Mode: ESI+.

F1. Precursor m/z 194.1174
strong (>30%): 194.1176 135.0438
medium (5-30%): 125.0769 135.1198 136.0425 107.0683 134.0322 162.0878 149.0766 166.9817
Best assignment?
Tentative composition C11H16NO2+. It comes off at 754 s.

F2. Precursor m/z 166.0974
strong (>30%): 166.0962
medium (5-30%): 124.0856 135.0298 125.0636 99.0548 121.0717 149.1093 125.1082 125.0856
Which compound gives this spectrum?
Tentative composition C8H12N3O+. A better scan would help confirm this. It comes off at 763 s.

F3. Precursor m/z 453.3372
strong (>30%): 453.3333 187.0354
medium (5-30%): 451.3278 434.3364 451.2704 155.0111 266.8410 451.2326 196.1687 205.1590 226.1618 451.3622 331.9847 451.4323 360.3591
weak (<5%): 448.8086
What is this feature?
Tentative composition C30H45O3+. A better scan would help confirm this. It comes off at 775 s.

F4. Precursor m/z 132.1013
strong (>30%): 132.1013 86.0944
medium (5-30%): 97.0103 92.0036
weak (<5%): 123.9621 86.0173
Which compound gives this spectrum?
Tentative composition C6H14NO2+. It comes off at 780 s.

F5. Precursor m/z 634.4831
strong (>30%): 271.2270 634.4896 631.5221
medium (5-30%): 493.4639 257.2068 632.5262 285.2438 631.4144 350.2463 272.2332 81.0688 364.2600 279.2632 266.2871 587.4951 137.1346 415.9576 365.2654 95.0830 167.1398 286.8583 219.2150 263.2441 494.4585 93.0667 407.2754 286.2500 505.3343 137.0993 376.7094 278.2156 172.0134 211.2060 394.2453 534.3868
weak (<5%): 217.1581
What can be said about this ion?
Probably PE O-29:1, C34H68NO7P, as [M+H]+. It comes off at 772 s.
Assigned peaks: m/z 534.3868 C28H57NO6P+; m/z 494.4585 C31H60NO3+; m/z 493.4639 C32H61O3+; m/z 364.2600 C18H39NO4P+; m/z 350.2463 C17H37NO4P+; m/z 271.2270 C16H31O3+; m/z 217.1581 C15H21O+; m/z 211.2060 C14H27O+; m/z 81.0688 C6H9+

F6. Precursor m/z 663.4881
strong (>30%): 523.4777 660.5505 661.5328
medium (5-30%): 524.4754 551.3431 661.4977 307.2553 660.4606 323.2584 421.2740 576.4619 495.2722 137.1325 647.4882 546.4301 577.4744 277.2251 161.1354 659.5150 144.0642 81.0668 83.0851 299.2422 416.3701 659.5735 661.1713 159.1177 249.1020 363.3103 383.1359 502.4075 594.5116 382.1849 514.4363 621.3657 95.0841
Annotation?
Tentative composition C36H68N2NaO7+. Another ion of the same compound would help confirm this. It comes off at 775 s.

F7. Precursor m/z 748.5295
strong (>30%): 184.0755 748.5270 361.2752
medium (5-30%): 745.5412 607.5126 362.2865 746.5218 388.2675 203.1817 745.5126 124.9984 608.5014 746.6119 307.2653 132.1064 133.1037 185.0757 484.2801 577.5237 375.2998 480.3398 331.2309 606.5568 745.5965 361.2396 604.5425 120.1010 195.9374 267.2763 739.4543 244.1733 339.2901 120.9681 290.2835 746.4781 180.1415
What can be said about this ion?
Composition C43H75NO7P+; not identified further. It comes off at 768 s.

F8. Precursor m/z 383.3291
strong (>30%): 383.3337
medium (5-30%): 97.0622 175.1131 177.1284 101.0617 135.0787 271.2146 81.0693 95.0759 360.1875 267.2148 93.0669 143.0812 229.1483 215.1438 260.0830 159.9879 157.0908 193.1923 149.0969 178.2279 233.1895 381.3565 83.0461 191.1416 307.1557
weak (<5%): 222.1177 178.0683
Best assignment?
By mass alone: 149.0969 C10H13O+, 81.0693 C6H9+. No formula scored well. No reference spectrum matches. It comes off at 771 s.

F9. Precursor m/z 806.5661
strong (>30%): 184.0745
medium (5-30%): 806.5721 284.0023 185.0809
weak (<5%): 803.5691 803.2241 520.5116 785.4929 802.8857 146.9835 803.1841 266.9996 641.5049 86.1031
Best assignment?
Likely formula C46H80NO8P ([M+H]+, ion C46H81NO8P+). It comes off at 778 s.
Assigned peaks: m/z 806.5721 precursor; m/z 185.0809 C9H13O4+; m/z 184.0745 C12H10NO+

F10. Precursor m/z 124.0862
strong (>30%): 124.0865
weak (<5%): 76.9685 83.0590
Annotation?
Composition C6H10N3+; not identified further. A better scan would help confirm this. It comes off at 776 s.

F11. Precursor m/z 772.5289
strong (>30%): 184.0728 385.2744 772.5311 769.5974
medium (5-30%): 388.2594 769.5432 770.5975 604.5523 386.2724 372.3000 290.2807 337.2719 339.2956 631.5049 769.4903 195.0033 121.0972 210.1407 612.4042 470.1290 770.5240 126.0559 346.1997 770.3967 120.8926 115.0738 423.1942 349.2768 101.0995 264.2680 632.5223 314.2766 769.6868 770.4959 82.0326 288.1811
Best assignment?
Tentative composition C45H75NO7P+. Class: Glycerophospholipids. It comes off at 754 s.
Assigned peaks: m/z 772.5311 precursor; m/z 612.4042 C33H59NO7P+; m/z 388.2594 C20H39NO4P+; m/z 385.2744 C25H37O3+; m/z 337.2719 C21H37O3+; m/z 264.2680 C18H34N+; m/z 184.0728 C5H15NO4P+

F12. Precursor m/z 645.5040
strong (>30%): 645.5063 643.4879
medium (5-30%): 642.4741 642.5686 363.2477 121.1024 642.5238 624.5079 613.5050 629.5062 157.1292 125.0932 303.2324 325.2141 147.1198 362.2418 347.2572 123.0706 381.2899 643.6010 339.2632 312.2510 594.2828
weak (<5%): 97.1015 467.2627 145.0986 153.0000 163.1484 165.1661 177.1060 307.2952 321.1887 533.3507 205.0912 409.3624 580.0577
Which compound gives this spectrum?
By mass alone: 163.1484 C12H19+, 97.1015 C7H13+. No formula scored well. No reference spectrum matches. It comes off at 772 s.

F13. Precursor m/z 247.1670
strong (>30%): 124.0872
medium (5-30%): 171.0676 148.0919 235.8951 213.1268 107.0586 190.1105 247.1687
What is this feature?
Tentative composition C12H19N6+. A better scan would help confirm this. It comes off at 762 s.
Assigned peaks: m/z 247.1687 precursor; m/z 124.0872 C6H10N3+

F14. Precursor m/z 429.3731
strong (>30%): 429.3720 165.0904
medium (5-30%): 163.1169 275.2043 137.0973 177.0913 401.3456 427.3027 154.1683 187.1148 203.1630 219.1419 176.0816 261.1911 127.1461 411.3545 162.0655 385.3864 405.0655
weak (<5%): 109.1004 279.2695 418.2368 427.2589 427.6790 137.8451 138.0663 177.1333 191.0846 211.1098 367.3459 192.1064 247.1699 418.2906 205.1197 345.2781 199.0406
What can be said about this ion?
Composition C29H49O2+; not identified further. It comes off at 774 s.

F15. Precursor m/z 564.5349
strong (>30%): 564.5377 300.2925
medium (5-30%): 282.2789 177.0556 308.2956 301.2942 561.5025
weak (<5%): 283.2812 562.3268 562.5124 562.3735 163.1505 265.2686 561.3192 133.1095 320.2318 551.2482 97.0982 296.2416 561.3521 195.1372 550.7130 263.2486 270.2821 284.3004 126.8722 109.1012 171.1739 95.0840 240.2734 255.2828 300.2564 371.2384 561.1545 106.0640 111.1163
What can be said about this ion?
Composition C36H70NO3+; not identified further. It comes off at 776 s.

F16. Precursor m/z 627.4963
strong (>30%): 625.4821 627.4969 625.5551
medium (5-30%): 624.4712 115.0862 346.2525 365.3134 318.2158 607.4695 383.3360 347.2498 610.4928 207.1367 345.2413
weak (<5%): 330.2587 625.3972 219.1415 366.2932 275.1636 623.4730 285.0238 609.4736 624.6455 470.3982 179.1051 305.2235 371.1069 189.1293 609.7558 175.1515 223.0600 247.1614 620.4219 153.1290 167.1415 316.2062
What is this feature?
Tentative composition C38H68NaO5+. Another ion of the same compound would help confirm this. It comes off at 751 s.

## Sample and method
Source: Mus musculus
Mass spectrometer: maXis
Preparation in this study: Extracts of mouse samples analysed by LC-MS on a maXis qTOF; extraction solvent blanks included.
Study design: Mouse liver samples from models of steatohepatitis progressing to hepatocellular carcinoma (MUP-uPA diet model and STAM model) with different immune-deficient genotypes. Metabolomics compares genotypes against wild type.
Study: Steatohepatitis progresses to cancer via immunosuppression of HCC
